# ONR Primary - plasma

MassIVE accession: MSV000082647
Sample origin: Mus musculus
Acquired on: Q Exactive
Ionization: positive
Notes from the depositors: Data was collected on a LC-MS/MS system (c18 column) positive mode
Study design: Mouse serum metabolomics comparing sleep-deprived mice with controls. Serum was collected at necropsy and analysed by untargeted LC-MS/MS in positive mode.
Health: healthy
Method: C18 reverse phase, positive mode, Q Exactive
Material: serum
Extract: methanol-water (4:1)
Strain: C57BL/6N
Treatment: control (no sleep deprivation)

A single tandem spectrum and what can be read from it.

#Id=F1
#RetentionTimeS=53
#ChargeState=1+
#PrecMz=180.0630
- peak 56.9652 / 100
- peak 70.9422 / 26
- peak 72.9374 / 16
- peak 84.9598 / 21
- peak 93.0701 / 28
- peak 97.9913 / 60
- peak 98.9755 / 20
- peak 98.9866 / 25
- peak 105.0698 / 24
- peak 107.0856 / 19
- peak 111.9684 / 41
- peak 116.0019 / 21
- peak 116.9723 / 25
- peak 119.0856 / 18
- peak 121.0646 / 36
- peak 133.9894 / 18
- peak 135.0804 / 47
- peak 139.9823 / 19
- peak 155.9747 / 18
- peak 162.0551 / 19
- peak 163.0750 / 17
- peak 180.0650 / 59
No confident formula. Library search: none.
